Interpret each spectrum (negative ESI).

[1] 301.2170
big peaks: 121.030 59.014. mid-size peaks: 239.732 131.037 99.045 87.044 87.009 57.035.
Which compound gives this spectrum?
Likely formula C20H30O2 ([M-H]-, ion C20H29O2-). This scan alone may not settle the call. The spectrum may be mixed. It comes off at 19.7 min. Energy setting: 30.
Peak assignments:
m/z 121.030 C7H5O2-
m/z 99.045 C5H7O2-
m/z 87.044 C4H7O2-
m/z 59.014 C2H3O2-
m/z 57.035 C3H5O-

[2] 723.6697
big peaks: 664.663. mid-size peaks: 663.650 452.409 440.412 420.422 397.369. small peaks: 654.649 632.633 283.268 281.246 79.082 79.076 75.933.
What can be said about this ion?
A weak lead: Cer 43:1;O2, C43H85NO3, [M+CH3COO]-. What was isolated is the M+1 isotope of that ion. The spectrum may be mixed. It comes off at 19.7 min. Energy setting: 30.

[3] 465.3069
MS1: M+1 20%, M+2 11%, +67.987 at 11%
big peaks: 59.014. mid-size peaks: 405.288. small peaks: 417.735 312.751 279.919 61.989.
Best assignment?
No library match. Ranked ion formulas (unconfirmed): C24H41N4O5-, score 0.15. It comes off at 19.7 min. Energy setting: 30.

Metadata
Organism or sample type: Caenorhabditis elegans
Mass spectrometer: Thermo Orbitrap ID-X Tribrid
Time: day 1 adult
Material: whole worms (day 1 adults)
Method: negative mode lipidomics, C18
Genotype: wild type
Medium: NGM plates with OP50, 51 mM NaCl
Sample metadata: sample source: C.Elegans tissue
Study: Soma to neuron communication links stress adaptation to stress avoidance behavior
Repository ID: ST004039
